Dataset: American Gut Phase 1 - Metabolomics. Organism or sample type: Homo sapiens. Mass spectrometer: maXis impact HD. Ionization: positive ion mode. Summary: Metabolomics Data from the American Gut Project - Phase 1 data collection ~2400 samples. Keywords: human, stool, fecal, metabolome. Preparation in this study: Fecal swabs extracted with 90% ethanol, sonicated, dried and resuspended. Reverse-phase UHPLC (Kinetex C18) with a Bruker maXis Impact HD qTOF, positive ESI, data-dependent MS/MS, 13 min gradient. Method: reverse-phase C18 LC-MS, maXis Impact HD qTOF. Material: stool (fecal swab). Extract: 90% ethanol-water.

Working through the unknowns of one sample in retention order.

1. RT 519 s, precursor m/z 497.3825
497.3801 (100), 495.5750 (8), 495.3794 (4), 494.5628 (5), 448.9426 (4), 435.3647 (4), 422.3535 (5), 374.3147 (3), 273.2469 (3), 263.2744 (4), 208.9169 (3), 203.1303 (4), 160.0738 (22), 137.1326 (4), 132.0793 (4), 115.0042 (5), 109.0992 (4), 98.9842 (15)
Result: Small ions: 137.1326 C10H17+, 132.0793 C9H10N+.

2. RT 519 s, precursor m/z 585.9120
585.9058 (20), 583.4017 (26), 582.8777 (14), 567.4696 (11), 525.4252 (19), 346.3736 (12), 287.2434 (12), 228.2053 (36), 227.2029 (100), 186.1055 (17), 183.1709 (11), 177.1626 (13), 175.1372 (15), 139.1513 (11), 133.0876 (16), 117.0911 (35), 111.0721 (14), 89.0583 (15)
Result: Small ions: 117.0911 C6H13O2+, 89.0583 C4H9O2+.

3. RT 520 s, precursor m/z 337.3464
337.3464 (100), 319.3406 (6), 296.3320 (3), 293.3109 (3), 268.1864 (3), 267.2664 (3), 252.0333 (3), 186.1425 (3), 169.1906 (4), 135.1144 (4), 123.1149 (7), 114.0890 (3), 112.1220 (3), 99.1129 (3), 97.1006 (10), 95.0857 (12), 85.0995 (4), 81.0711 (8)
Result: Tentative composition C23H45O+. This scan alone may not settle the call.

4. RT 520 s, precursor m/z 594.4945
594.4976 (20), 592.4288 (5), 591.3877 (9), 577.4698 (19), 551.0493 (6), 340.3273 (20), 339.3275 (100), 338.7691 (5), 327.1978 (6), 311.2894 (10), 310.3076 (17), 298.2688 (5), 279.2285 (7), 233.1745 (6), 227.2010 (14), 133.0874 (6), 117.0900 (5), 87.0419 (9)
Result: Tentative composition C32H68NO8+. Another ion of the same compound would help confirm this. Some main peaks are unassigned, so the spectrum may be mixed.

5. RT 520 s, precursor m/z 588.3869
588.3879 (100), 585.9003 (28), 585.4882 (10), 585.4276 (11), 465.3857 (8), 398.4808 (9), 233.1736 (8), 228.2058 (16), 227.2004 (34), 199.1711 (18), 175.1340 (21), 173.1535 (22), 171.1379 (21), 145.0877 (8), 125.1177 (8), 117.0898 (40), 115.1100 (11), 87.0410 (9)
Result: Small ions: 173.1535 C10H21O2+, 171.1379 C10H19O2+.

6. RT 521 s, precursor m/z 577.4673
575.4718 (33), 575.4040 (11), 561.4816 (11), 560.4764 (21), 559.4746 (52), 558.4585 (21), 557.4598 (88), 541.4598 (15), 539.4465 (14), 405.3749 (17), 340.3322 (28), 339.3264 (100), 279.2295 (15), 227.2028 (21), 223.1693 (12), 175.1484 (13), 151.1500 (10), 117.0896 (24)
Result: Tentative composition C32H65O8+.

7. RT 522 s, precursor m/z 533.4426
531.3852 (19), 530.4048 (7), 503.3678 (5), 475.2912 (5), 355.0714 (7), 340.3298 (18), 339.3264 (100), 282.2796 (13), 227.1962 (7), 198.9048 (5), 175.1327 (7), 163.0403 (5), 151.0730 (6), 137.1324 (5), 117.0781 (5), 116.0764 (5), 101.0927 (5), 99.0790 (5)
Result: Tentative composition C30H61O7+. This scan alone may not settle the call.

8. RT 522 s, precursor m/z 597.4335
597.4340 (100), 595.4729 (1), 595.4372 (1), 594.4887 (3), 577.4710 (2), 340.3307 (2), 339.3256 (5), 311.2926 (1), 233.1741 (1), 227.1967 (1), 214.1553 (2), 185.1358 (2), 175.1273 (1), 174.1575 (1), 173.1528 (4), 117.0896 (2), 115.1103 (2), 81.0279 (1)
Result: Tentative composition C32H62NaO8+. Another ion of the same compound would help confirm this. (p = 0.80).
Annotated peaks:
- m/z 115.1103 C7H15O+
- m/z 117.0896 C6H13O2+
- m/z 173.1528 C10H21O2+
- m/z 233.1741 C12H25O4+
- m/z 311.2926 C20H39O2+
- m/z 339.3256 C22H43O2+
- m/z 597.4340 precursor

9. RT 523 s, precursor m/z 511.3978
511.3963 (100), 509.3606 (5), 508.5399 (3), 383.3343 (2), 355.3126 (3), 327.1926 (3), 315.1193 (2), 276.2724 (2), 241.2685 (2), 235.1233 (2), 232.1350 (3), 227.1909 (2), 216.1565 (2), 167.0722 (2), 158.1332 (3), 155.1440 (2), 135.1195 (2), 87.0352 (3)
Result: Tentative composition C28H56NaO6+. This scan alone may not settle the call.

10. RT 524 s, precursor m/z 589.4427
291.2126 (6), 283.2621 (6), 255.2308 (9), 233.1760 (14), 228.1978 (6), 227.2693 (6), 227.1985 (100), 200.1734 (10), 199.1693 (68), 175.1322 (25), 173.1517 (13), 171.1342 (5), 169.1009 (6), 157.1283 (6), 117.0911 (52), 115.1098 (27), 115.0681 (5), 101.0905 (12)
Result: Tentative composition C36H61O6+. This scan alone may not settle the call. (p = 0.67).
Annotated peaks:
- m/z 117.0911 C6H13O2+
- m/z 169.1009 C13H13+
- m/z 173.1517 C10H21O2+
- m/z 175.1322 C9H19O3+
- m/z 199.1693 C12H23O2+
- m/z 227.1985 C14H27O2+
- m/z 255.2308 C16H31O2+
- m/z 283.2621 C18H35O2+

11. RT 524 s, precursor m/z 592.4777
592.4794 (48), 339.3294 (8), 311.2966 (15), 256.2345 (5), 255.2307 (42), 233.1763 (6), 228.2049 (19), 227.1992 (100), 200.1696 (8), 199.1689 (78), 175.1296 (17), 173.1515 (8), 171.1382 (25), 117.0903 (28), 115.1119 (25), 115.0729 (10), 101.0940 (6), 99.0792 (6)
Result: Tentative composition C32H66NO8+. Another ion of the same compound would help confirm this. (p = 0.69).
Annotated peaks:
- m/z 99.0792 C6H11O+
- m/z 115.1119 C7H15O+
- m/z 117.0903 C6H13O2+
- m/z 199.1689 C12H23O2+
- m/z 227.1992 C14H27O2+
- m/z 255.2307 C16H31O2+
- m/z 592.4794 precursor

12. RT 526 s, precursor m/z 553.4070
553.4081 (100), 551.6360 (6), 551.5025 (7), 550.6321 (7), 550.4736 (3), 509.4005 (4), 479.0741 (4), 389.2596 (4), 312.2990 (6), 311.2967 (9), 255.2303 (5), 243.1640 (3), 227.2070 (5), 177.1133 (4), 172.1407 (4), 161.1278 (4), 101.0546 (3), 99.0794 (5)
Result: Tentative composition C30H58NaO7+. This scan alone may not settle the call.

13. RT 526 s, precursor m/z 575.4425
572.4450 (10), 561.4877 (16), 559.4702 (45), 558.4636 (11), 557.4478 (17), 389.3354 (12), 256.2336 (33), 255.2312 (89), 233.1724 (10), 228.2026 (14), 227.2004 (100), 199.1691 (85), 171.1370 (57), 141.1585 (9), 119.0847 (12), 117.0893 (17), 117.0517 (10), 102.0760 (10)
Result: Small ions: 119.0847 C9H11+. Tentative formulas, best first: C34H59N2O5+ (48% of fragment height).

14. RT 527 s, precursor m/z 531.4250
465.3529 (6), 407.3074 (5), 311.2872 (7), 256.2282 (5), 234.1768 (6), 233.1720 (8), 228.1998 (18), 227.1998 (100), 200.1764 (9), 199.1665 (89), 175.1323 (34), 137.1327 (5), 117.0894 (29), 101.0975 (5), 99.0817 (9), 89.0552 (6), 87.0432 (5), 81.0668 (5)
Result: Composition C30H59O7+; not identified further. This scan alone may not settle the call. (p = 0.92).
Annotated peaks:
- m/z 87.0432 C4H7O2+
- m/z 117.0894 C6H13O2+
- m/z 137.1327 C10H17+
- m/z 175.1323 C9H19O3+
- m/z 227.1998 C14H27O2+
- m/z 233.1720 C12H25O4+
- m/z 465.3529 C28H49O5+ loss of C2H10O2

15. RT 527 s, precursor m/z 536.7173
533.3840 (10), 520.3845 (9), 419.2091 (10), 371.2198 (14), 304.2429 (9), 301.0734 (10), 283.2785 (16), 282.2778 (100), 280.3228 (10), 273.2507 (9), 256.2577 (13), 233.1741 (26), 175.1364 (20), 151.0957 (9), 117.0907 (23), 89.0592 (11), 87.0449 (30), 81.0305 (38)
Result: Small ions: 117.0907 C6H13O2+, 89.0592 C4H9O2+.
